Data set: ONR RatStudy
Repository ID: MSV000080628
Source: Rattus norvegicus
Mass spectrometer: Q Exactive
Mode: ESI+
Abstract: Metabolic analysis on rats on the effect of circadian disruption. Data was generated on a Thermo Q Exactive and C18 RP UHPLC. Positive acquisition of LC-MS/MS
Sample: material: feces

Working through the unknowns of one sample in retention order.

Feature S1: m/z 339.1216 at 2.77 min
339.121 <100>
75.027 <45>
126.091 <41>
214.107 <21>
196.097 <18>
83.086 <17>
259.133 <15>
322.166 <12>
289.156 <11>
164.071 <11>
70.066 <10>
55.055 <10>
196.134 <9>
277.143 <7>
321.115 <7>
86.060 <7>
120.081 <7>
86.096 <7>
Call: Fragments with one fitting formula: 120.081 C8H10N+, 86.096 C5H12N+, 86.060 C4H8NO+, 83.086 C6H11+, 70.066 C4H8N+, 55.055 C4H7+. Possible markers: 120.081 (phenylalanine immonium), 70.066 (proline immonium). Formula candidates: C12H23N2O7S+, score 0.23. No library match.

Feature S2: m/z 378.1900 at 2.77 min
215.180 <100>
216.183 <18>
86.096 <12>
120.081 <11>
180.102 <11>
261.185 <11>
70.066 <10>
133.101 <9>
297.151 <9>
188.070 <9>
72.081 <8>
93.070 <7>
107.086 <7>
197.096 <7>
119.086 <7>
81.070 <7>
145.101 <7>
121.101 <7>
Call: Formula candidates: C20H28NO6+, score 0.76. Assuming C20H28NO6+: fragments: 261.185 C17H25O2+, 215.180 C16H23+, 197.096 C14H13O+, 188.070 C11H10NO2+, 180.102 C10H14NO2+, 145.101 C11H13+, 133.101 C10H13+, 121.101 C9H13+, 119.086 C9H11+, 107.086 C8H11+, 93.070 C7H9+, 81.070 C6H9+. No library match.

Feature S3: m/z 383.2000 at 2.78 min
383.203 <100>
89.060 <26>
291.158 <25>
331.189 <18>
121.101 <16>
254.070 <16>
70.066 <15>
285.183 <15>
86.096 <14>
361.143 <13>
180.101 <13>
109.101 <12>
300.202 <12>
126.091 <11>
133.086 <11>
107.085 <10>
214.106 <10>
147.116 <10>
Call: Fragments with one fitting formula: 121.101 C9H13+, 109.101 C8H13+, 107.085 C8H11+, 89.060 C4H9O2+, 86.096 C5H12N+, 70.066 C4H8N+. Possible markers: 89.060 (polyethylene glycol unit), 86.096 (leucine or isoleucine immonium), 70.066 (proline immonium). No confident formula. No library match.

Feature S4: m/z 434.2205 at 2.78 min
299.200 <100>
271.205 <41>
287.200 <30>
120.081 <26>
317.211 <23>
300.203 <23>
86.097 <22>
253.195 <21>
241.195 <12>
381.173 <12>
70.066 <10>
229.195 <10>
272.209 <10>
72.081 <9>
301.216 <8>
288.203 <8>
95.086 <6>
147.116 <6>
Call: Fragments with one fitting formula: 147.116 C11H15+, 120.081 C8H10N+, 95.086 C7H11+, 86.097 C5H12N+, 72.081 C4H10N+, 70.066 C4H8N+. Possible markers: 120.081 (phenylalanine immonium), 86.097 (leucine or isoleucine immonium). No confident formula. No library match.

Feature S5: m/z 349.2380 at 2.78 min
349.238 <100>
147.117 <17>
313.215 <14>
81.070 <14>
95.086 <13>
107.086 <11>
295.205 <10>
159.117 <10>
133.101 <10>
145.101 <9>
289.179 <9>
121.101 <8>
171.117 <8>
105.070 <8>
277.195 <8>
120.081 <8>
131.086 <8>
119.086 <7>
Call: Losses from the precursor: 3 H2O to 295.205. Fragments with one fitting formula: 171.117 C13H15+, 159.117 C12H15+, 147.117 C11H15+, 145.101 C11H13+, 133.101 C10H13+, 131.086 C10H11+, 121.101 C9H13+, 120.081 C8H10N+, 119.086 C9H11+, 107.086 C8H11+, 105.070 C8H9+, 95.086 C7H11+, 81.070 C6H9+. Possible markers: 120.081 (phenylalanine immonium). No confident formula. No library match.

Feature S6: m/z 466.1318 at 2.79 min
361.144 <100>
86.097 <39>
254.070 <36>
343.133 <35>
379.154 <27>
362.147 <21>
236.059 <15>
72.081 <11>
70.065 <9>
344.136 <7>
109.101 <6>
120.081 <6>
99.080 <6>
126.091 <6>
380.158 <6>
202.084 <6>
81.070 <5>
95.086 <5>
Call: Fragments with one fitting formula: 120.081 C8H10N+, 109.101 C8H13+, 95.086 C7H11+, 86.097 C5H12N+, 81.070 C6H9+, 72.081 C4H10N+, 70.065 C4H8N+. Possible markers: 86.097 (leucine or isoleucine immonium). No confident formula. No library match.

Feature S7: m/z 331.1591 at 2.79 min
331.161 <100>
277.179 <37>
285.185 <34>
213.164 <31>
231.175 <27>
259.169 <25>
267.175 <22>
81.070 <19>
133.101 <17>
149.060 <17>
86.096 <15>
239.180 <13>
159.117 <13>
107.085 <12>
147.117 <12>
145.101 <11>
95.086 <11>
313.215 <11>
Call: Fragments with one fitting formula: 159.117 C12H15+, 147.117 C11H15+, 145.101 C11H13+, 133.101 C10H13+, 107.085 C8H11+, 95.086 C7H11+, 86.096 C5H12N+, 81.070 C6H9+. Possible markers: 86.096 (leucine or isoleucine immonium). No confident formula. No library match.

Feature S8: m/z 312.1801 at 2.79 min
259.133 <100> "C16H19O3+ (2 H2O + NH3 lost)"
277.143 <85> "C16H21O4+ (H2O + NH3 lost)"
247.133 <20> "C15H19O3+ (CH7NO2 lost)"
260.136 <20>
278.147 <17>
199.112 <15> "C14H15O+ (C2H11NO4 lost)"
241.122 <14> "C16H17O2+ (H9NO3 lost)"
213.128 <8> "C15H17O+ (CH9NO4 lost)"
249.091 <6>
145.065 <5> "C10H9O+ (C6H17NO4 lost)"
163.075 <5> "C10H11O2+ (C6H15NO3 lost)"
248.135 <4>
186.104 <4>
Call: Tentative composition C16H26NO5+.

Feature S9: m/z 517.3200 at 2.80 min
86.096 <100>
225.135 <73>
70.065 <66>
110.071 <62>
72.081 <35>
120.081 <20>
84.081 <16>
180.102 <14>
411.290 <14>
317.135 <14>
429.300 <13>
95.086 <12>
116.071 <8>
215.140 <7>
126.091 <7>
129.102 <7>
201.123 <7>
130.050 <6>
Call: Fragments with one fitting formula: 130.050 C5H8NO3+, 120.081 C8H10N+, 116.071 C5H10NO2+, 95.086 C7H11+, 86.096 C5H12N+, 84.081 C5H10N+, 72.081 C4H10N+, 70.065 C4H8N+. Possible markers: 120.081 (phenylalanine immonium), 86.096 (leucine or isoleucine immonium), 84.081 (lysine or pipecolate immonium). No confident formula. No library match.

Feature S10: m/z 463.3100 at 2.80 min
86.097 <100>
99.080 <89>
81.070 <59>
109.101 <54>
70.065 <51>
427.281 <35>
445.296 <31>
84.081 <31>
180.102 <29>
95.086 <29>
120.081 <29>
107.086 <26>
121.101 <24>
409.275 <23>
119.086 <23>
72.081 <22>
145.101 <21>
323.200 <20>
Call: Fragments with one fitting formula: 145.101 C11H13+, 121.101 C9H13+, 120.081 C8H10N+, 119.086 C9H11+, 109.101 C8H13+, 107.086 C8H11+, 95.086 C7H11+, 86.097 C5H12N+, 84.081 C5H10N+, 81.070 C6H9+, 72.081 C4H10N+, 70.065 C4H8N+. Possible markers: 120.081 (phenylalanine immonium), 86.097 (leucine or isoleucine immonium), 84.081 (lysine or pipecolate immonium). No confident formula. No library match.

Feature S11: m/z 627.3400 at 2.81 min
377.171 <100> "C19H25N2O6+"
86.097 <91> "C5H12N+"
70.065 <59> "C4H8N+"
120.081 <56> "C8H10N+"
205.047 <51> "C9H7N3O3+•"
72.081 <36> "C4H10N+"
502.256 <34>
378.172 <22>
180.102 <19> "C10H14NO2+"
229.155 <18> "C11H21N2O3+"
359.161 <18> "C19H23N2O5+"
136.076 <18> "C8H10NO+"
466.234 <15> "C26H32N3O5+ (C7H15NO3 lost)"
484.243 <13> "C26H34N3O6+ (C7H13NO2 lost)"
84.081 <12> "C5H10N+"
126.091 <10> "C7H12NO+"
279.134 <7> "C14H19N2O4+"
74.060 <7> "C3H8NO+"
Call: Likely formula C33H46N4O8 ([M+H]+, ion C33H47N4O8+). Class: Tetrapyrroles and derivatives. A better scan would help confirm this.

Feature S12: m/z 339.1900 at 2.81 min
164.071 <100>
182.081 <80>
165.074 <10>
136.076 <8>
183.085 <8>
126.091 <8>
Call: Formula candidates: C17H27N2O5+, score 0.17. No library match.

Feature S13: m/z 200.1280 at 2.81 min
126.091 <100> "C7H12NO+ (C3H6O2 lost)"
200.128 <50> "precursor"
83.086 <19> "C6H11+ (C4H7NO3 lost)"
127.095 <8>
55.055 <7> "C4H7+ (C6H11NO3 lost)"
137.096 <6> "C9H13O+ (CH5NO2 lost)"
128.951 <6>
95.086 <5> "C7H11+ (C3H7NO3 lost)"
119.086 <4> "C9H11+ (CH7NO3 lost)"
Call: Likely formula C10H17NO3 ([M+H]+, ion C10H18NO3+).

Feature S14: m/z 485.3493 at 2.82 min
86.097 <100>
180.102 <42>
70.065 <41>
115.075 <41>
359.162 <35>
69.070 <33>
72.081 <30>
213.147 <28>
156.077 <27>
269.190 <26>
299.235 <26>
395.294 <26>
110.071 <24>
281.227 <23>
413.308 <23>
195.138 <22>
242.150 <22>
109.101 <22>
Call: Fragments with one fitting formula: 109.101 C8H13+, 86.097 C5H12N+, 72.081 C4H10N+, 70.065 C4H8N+, 69.070 C5H9+. Possible markers: 86.097 (leucine or isoleucine immonium), 70.065 (proline immonium). No confident formula. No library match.

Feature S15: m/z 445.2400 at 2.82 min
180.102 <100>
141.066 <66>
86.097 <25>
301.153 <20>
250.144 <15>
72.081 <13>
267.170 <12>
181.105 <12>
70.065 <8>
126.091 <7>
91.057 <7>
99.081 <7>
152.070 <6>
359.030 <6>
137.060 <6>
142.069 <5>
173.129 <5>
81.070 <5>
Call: Fragments with one fitting formula: 141.066 C6H9N2O2+, 86.097 C5H12N+, 81.070 C6H9+, 72.081 C4H10N+, 70.065 C4H8N+. Possible markers: 86.097 (leucine or isoleucine immonium). No confident formula. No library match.

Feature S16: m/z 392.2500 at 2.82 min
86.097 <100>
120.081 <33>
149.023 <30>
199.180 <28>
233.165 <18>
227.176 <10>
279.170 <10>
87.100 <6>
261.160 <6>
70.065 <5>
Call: Fragments with one fitting formula: 120.081 C8H10N+, 86.097 C5H12N+, 70.065 C4H8N+. Possible markers: 120.081 (phenylalanine immonium), 86.097 (leucine or isoleucine immonium). No confident formula. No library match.

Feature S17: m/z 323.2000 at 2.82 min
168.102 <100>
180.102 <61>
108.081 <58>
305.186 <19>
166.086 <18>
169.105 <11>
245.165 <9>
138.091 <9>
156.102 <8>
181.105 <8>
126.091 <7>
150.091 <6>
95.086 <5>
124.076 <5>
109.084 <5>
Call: Fragments with one fitting formula: 108.081 C7H10N+, 95.086 C7H11+. No confident formula. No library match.

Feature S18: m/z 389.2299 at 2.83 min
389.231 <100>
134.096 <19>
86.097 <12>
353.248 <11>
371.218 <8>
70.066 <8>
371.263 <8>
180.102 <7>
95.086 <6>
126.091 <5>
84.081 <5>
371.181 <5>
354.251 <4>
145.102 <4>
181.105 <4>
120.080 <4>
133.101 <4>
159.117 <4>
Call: Fragments with one fitting formula: 159.117 C12H15+, 145.102 C11H13+, 134.096 C9H12N+, 133.101 C10H13+, 120.080 C8H10N+, 95.086 C7H11+, 86.097 C5H12N+, 84.081 C5H10N+, 70.066 C4H8N+. Possible markers: 120.080 (phenylalanine immonium), 86.097 (leucine or isoleucine immonium), 84.081 (lysine or pipecolate immonium). No confident formula. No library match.

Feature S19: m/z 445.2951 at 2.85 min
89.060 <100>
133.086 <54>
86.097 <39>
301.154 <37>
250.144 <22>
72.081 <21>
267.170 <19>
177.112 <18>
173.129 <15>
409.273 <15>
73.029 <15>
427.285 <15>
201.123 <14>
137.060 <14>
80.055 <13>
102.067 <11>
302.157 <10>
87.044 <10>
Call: Losses from the precursor: H2O to 427.285, 2 H2O to 409.273. Fragments with one fitting formula: 89.060 C4H9O2+, 87.044 C4H7O2+, 86.097 C5H12N+, 73.029 C3H5O2+, 72.081 C4H10N+. Possible markers: 89.060 (polyethylene glycol unit), 86.097 (leucine or isoleucine immonium). No confident formula. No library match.

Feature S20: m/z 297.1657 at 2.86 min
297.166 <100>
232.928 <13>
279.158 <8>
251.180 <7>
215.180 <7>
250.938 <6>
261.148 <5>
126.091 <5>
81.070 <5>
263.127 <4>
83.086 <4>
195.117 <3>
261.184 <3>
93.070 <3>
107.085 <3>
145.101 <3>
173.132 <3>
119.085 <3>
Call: Fragments with one fitting formula: 173.132 C13H17+, 145.101 C11H13+, 119.085 C9H11+, 107.085 C8H11+, 93.070 C7H9+, 83.086 C6H11+, 81.070 C6H9+. No confident formula. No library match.

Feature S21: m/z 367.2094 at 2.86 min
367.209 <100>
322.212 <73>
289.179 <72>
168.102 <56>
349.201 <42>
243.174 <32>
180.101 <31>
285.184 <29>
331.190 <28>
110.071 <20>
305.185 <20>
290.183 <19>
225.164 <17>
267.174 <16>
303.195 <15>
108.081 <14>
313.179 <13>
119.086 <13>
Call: Losses from the precursor: H2O to 349.201, 2 H2O to 331.190, 3 H2O to 313.179, CH2O2 + H2O to 303.195. Fragments with one fitting formula: 119.086 C9H11+, 108.081 C7H10N+. No confident formula. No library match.

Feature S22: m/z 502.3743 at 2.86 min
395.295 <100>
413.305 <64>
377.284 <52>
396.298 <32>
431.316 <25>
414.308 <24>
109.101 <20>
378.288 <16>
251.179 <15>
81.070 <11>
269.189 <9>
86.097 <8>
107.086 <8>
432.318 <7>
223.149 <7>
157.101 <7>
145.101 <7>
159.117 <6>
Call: Likely formula C27H48O7 ([M+NH4]+, ion C27H52NO7+).

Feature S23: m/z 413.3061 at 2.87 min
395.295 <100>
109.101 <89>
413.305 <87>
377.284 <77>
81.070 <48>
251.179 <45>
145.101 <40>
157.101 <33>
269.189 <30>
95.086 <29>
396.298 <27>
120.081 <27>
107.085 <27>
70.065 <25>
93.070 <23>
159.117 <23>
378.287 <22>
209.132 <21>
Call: Losses from the precursor: H2O to 395.295, 2 H2O to 377.284. Fragments with one fitting formula: 159.117 C12H15+, 157.101 C12H13+, 145.101 C11H13+, 120.081 C8H10N+, 109.101 C8H13+, 107.085 C8H11+, 95.086 C7H11+, 93.070 C7H9+, 81.070 C6H9+, 70.065 C4H8N+. Possible markers: 120.081 (phenylalanine immonium), 70.065 (proline immonium). No confident formula. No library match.

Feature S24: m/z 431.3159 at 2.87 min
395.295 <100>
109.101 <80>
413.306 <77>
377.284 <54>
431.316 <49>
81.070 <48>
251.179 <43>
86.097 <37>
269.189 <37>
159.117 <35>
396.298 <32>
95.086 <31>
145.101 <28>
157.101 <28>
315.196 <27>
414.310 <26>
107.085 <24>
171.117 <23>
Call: Losses from the precursor: H2O to 413.306, 2 H2O to 395.295, 3 H2O to 377.284. Fragments with one fitting formula: 171.117 C13H15+, 159.117 C12H15+, 157.101 C12H13+, 145.101 C11H13+, 109.101 C8H13+, 107.085 C8H11+, 95.086 C7H11+, 86.097 C5H12N+, 81.070 C6H9+. Possible markers: 86.097 (leucine or isoleucine immonium). No confident formula. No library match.

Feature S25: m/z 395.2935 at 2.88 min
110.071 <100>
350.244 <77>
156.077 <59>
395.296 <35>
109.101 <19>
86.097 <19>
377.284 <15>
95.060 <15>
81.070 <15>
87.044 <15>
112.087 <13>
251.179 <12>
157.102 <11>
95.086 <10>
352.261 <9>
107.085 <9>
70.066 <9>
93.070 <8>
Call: Losses from the precursor: H2O to 377.284. Fragments with one fitting formula: 157.102 C12H13+, 109.101 C8H13+, 107.085 C8H11+, 95.086 C7H11+, 95.060 C5H7N2+, 93.070 C7H9+, 87.044 C4H7O2+, 86.097 C5H12N+, 81.070 C6H9+, 70.066 C4H8N+. Possible markers: 86.097 (leucine or isoleucine immonium). No confident formula. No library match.
